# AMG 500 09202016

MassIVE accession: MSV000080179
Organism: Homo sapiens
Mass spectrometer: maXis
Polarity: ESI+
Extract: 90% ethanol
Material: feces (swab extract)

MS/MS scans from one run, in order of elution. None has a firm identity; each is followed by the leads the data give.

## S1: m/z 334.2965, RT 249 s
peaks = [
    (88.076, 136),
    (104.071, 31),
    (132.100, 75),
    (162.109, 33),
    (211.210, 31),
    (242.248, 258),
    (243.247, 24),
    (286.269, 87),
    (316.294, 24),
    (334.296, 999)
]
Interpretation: Tentative composition C18H40NO4+. A better scan would help confirm this.
Peaks:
- 88.076 = C4H10NO+
- 104.071 = C4H10NO2+
- 242.248 = C15H32NO+
- 334.296 = precursor

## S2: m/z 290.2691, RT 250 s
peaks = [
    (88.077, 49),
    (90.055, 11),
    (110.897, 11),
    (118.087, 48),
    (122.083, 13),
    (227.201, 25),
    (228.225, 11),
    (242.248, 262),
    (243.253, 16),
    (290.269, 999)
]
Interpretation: Ion formula C16H36NO3+; adduct and structure open. A better scan would help confirm this.
Peaks:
- 88.077 = C4H10NO+
- 90.055 = C3H8NO2+
- 227.201 = C14H27O2+
- 242.248 = C15H32NO+
- 290.269 = precursor
Candidates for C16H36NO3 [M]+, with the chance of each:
- dodecyl-hydroxy-bis(2-hydroxyethyl)azanium, CCCCCCCCCCCC[N+](O)(CCO)CCO: 0.30
- not listed: 0.70

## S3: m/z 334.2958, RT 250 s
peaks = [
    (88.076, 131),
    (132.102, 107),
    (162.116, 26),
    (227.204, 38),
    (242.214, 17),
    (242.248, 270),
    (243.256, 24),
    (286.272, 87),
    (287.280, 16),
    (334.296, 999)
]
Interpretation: Tentative composition C18H40NO4+. A better scan would help confirm this.
Peaks:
- 88.076 = C4H10NO+
- 132.102 = C6H14NO2+
- 242.248 = C15H32NO+
- 334.296 = precursor

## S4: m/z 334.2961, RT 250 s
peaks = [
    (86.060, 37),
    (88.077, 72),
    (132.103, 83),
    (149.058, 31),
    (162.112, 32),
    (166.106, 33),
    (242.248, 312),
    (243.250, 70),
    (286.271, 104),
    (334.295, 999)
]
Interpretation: Tentative composition C18H40NO4+. A better scan would help confirm this.
Peaks:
- 86.060 = C4H8NO+
- 132.103 = C6H14NO2+
- 162.112 = C7H16NO3+
- 242.248 = C15H32NO+
- 334.295 = precursor

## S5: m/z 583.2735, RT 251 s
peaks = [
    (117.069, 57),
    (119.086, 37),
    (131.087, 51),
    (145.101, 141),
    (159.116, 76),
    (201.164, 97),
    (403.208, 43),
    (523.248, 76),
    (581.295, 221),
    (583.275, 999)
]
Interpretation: Fragments with one fitting formula: 145.101 C11H13+, 119.086 C9H11+.

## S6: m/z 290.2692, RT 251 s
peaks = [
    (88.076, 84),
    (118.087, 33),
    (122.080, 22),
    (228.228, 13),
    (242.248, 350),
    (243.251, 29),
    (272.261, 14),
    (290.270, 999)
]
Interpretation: Ion formula C16H36NO3+; adduct and structure open. A better scan would help confirm this.
Peaks:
- 88.076 = C4H10NO+
- 118.087 = C5H12NO2+
- 242.248 = C15H32NO+
Candidates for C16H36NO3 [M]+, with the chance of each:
- dodecyl-hydroxy-bis(2-hydroxyethyl)azanium, CCCCCCCCCCCC[N+](O)(CCO)CCO: 0.30
- not listed: 0.70

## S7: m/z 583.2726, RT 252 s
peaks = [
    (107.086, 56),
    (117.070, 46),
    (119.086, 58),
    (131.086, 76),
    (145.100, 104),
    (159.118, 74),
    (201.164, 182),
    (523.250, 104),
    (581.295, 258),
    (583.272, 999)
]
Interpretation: Fragments with one fitting formula: 131.086 C10H11+, 119.086 C9H11+, 117.070 C9H9+.

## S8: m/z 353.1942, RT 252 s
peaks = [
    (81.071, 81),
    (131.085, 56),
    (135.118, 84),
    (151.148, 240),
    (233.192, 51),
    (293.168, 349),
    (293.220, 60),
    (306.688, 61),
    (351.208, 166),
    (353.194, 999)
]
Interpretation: Fragments with one fitting formula: 151.148 C11H19+, 131.085 C10H11+.

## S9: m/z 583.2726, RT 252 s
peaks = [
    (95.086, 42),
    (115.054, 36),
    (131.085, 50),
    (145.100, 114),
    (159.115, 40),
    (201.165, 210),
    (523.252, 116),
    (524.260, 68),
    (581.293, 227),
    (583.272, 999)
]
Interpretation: Neutral losses: C2H4O2 to 523.252. Fragments with one fitting formula: 131.085 C10H11+, 115.054 C9H7+.

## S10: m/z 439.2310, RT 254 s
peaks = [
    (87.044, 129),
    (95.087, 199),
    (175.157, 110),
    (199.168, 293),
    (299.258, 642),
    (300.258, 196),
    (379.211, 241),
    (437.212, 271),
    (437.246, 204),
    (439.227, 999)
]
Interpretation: Fragments with one fitting formula: 87.044 C4H7O2+.

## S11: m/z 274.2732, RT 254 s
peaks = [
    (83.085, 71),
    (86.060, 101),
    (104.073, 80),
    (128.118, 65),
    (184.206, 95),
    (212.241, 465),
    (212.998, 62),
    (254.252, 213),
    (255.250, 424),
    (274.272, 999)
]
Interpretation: Not annotated.

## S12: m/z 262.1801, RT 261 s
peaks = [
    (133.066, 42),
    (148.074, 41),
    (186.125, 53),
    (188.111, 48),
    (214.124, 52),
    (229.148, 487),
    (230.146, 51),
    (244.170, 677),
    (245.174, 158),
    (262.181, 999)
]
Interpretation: C16H24NO2+; most likely C16H23NO2 as [M+H]+. No structure assigned. A better scan would help confirm this.
Peaks:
- 244.170 = C16H22NO+
- 262.181 = precursor

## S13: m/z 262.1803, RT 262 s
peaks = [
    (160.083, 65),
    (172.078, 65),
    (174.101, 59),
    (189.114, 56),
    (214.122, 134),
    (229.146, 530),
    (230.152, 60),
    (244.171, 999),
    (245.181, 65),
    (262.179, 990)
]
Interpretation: Ion formula C16H24NO2+; adduct and structure open.

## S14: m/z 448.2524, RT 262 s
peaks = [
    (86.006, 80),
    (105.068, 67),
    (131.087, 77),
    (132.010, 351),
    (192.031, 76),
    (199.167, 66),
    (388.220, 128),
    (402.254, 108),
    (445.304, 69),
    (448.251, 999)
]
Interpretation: Not annotated.

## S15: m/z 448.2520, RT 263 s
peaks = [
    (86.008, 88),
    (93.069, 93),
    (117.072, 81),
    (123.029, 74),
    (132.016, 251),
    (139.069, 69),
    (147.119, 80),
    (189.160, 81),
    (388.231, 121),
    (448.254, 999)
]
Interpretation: Neutral losses: C2H4O2 to 388.231.

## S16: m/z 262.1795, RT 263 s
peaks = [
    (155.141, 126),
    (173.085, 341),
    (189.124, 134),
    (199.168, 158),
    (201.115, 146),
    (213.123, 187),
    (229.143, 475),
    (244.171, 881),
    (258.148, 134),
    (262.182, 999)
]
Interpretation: Ion formula C16H24NO2+; adduct and structure open. A better scan would help confirm this.

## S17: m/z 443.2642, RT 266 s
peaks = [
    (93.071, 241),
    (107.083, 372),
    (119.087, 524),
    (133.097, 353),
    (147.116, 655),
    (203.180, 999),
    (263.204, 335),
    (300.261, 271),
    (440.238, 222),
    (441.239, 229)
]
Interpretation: Ion formula C23H39O8+; adduct and structure open.

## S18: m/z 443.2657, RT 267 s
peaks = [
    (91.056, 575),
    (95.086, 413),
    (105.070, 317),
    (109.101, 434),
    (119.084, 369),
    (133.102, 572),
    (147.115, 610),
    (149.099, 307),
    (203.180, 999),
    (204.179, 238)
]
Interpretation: Tentative composition C23H39O8+. A better scan would help confirm this.

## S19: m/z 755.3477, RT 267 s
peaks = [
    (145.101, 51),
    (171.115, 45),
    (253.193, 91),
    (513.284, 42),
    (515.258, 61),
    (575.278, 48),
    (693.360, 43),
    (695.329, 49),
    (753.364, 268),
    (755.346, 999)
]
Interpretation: Neutral losses: C2H4O2 to 695.329.

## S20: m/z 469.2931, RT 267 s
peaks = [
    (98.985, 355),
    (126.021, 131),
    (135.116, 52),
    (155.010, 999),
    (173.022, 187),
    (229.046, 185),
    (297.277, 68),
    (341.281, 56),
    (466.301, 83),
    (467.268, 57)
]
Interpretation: Tentatively the lipid LPG O-16:1 (C22H45O8P, [M+H]+).
Peaks:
- 98.985 = H4O4P+
- 155.010 = C3H8O5P+
- 173.022 = C3H10O6P+
- 229.046 = C6H14O7P+

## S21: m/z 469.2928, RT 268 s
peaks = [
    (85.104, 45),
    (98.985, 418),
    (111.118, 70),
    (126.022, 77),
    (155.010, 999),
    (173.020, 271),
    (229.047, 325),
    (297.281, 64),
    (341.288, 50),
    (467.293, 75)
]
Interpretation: Probably LPG O-16:1, C22H45O8P, as [M+H]+.
Peaks:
- 98.985 = H4O4P+
- 111.118 = C8H15+
- 155.010 = C3H8O5P+
- 173.020 = C3H10O6P+
- 229.047 = C6H14O7P+

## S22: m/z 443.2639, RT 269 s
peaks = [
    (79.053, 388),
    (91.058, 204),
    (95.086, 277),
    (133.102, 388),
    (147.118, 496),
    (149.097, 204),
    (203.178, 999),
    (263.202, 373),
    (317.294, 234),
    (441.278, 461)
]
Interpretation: Neutral losses: C6H12O6 to 263.202. Fragments with one fitting formula: 95.086 C7H11+.

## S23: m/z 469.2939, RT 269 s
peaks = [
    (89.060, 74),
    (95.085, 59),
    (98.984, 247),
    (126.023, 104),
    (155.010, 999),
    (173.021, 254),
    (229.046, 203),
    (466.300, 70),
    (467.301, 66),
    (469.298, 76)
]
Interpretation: Probably LPG O-16:1, C22H45O8P, as [M+H]+.
Peaks:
- 89.060 = C4H9O2+
- 95.085 = C7H11+
- 98.984 = H4O4P+
- 155.010 = C3H8O5P+
- 173.021 = C3H10O6P+
- 229.046 = C6H14O7P+
- 469.298 = precursor

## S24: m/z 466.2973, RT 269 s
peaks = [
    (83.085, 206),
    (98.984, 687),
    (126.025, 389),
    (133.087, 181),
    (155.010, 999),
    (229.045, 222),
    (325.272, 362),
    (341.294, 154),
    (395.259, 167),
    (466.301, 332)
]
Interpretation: Unknown.

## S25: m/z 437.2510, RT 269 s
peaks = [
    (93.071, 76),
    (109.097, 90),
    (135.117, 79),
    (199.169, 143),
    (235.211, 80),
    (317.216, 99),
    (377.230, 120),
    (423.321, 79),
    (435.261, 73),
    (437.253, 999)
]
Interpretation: Tentative composition C22H38NaO7+.

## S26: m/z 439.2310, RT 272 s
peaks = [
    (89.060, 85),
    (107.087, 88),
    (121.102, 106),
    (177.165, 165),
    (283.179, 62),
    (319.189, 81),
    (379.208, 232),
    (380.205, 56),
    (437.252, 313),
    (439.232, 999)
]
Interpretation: Tentative composition C21H36NaO8+.

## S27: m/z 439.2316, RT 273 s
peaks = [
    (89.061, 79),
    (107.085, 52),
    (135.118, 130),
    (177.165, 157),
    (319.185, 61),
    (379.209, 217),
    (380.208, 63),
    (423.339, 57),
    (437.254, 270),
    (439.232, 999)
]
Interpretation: Tentative composition C21H36NaO8+. A better scan would help confirm this.
Peaks:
- 89.061 = C4H9O2+
- 107.085 = C8H11+
- 135.118 = C10H15+
- 379.209 = C19H32NaO6+
- 439.232 = precursor

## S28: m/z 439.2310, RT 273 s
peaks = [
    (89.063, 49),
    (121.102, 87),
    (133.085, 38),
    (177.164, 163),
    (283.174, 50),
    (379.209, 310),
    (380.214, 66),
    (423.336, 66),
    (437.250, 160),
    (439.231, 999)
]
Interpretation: Tentative composition C21H36NaO8+. A better scan would help confirm this.
Peaks:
- 121.102 = C9H13+
- 177.164 = C13H21+
- 379.209 = C19H32NaO6+
- 439.231 = precursor

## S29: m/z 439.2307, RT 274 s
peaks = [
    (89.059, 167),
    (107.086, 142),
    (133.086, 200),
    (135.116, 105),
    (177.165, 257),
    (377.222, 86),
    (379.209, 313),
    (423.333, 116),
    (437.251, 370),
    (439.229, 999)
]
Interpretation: Tentative composition C21H36NaO8+. A better scan would help confirm this.
Peaks:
- 89.059 = C4H9O2+
- 107.086 = C8H11+
- 133.086 = C6H13O3+
- 177.165 = C13H21+
- 379.209 = C19H32NaO6+
- 439.229 = precursor

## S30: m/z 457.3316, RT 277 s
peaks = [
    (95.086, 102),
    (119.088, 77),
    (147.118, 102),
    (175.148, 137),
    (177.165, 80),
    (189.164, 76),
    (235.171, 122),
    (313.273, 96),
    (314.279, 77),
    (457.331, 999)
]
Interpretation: C29H45O4+; most likely C29H44O4 as [M+H]+. No structure assigned.

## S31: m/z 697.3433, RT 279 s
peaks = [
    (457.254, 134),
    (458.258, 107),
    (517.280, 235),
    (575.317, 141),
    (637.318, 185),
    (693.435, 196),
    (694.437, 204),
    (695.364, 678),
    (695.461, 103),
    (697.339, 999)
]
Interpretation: Neutral losses: C6H12O6 to 517.280.

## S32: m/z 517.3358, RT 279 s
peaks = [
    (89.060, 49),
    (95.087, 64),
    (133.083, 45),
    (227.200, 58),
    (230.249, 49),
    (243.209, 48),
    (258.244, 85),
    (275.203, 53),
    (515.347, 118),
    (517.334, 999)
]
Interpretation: Fragments with one fitting formula: 89.060 C4H9O2+.

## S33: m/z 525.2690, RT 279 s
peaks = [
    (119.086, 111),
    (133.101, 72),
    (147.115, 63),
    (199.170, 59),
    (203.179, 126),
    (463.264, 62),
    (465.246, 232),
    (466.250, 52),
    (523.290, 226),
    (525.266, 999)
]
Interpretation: Fragments with one fitting formula: 119.086 C9H11+.

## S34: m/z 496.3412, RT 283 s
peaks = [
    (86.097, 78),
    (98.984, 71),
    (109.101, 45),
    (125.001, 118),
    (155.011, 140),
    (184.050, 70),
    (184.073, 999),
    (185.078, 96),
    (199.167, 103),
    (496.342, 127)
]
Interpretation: Tentative composition C24H51NO7P+. Likely class: Glycerophospholipids.
Peaks:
- 86.097 = C5H12N+
- 98.984 = H4O4P+
- 109.101 = C8H13+
- 125.001 = C2H6O4P+
- 155.011 = C3H8O5P+
- 184.073 = C5H15NO4P+
- 496.342 = precursor
